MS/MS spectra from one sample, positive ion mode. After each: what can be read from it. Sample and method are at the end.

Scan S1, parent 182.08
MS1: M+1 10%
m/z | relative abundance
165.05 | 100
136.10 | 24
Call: The ion is C9H12NO3+. This scan alone may not settle the call. It comes off at 11.3 min. CE 35.

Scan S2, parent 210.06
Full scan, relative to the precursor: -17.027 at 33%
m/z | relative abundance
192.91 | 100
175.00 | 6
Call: Ion formula probably C6H12NO7+. Another ion of the same compound would help confirm this. It comes off at 10.4 min. CE 35.

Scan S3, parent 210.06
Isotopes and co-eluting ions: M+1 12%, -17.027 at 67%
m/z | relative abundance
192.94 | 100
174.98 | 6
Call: The ion is C6H12NO7+. This scan alone may not settle the call. It comes off at 10.3 min. CE 35.

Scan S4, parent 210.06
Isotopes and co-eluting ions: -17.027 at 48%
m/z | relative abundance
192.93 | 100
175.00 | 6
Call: The ion is C6H12NO7+. This scan alone may not settle the call. It comes off at 10.3 min. CE 35.

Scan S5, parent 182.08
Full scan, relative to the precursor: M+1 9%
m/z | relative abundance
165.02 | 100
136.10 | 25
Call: The ion is C9H12NO3+. This scan alone may not settle the call. It comes off at 11.2 min. CE 35.

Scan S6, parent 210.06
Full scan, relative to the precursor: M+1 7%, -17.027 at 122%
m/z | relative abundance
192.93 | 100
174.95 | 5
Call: The ion is C6H12NO7+. This scan alone may not settle the call. It comes off at 10.2 min. CE 35.

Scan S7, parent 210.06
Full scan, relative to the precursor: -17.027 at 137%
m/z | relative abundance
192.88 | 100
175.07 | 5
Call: The ion is C6H12NO7+. This scan alone may not settle the call. It comes off at 10.2 min. CE 35.

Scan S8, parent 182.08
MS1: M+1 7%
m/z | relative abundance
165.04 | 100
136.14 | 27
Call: The ion is C9H12NO3+. This scan alone may not settle the call. It comes off at 11.4 min. CE 35.

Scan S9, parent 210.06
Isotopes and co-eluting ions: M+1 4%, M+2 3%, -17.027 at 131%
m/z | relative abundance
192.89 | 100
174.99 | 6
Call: The ion is C6H12NO7+. This scan alone may not settle the call. It comes off at 10.2 min. CE 35.

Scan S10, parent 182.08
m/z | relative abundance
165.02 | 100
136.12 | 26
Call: The ion is C9H12NO3+. This scan alone may not settle the call. It comes off at 11.1 min. CE 35.

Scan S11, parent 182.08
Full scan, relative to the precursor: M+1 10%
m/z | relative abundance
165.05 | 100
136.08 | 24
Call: The ion is C9H12NO3+. This scan alone may not settle the call. It comes off at 11.3 min. CE 35.

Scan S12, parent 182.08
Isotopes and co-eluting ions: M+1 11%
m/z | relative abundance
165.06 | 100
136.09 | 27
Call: The ion is C9H12NO3+. This scan alone may not settle the call. It comes off at 11.3 min. CE 35.

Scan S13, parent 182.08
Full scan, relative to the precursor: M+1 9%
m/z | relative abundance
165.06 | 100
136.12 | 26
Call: The ion is C9H12NO3+. It comes off at 11.3 min. CE 35.

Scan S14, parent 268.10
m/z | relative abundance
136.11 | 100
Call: The ion is C10H14N5O4+. This scan alone may not settle the call. It comes off at 10.7 min. CE 35.

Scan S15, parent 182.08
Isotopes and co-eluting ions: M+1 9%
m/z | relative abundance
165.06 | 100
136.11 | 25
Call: Ion formula probably C9H12NO3+. It comes off at 11.2 min. CE 35.

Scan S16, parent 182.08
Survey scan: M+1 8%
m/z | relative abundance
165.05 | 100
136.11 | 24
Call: The ion is C9H12NO3+. This scan alone may not settle the call. It comes off at 11.2 min. CE 35.

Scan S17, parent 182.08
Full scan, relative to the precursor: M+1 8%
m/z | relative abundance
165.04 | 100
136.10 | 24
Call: The ion is C9H12NO3+. This scan alone may not settle the call. It comes off at 11.4 min. CE 35.

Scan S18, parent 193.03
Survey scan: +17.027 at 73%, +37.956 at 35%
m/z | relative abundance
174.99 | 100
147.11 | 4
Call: Ion formula probably C6H9O7+. This scan alone may not settle the call. It comes off at 10.2 min. CE 35.

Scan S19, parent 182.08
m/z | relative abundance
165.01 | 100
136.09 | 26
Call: The ion is C9H12NO3+. This scan alone may not settle the call. It comes off at 11.2 min. CE 35.

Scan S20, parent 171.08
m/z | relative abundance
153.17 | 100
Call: Ion formula probably C7H11N2O3+. This scan alone may not settle the call. It comes off at 10.6 min. CE 35.

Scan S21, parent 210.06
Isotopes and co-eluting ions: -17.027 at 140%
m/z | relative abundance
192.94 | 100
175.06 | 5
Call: The ion is C6H12NO7+. This scan alone may not settle the call. It comes off at 10.2 min. CE 35.

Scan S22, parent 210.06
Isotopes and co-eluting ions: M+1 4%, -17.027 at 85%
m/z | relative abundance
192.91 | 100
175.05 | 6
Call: The ion is C6H12NO7+. This scan alone may not settle the call. It comes off at 10.3 min. CE 35.

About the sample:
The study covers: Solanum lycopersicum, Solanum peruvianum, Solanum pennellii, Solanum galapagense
Mass spectrometer: LTQ-FT (Thermo Fisher Scientific)
Sample metadata: organism: Solanum lycopersicum; tissue: fruit; cultivar: Micro-Tom
Title: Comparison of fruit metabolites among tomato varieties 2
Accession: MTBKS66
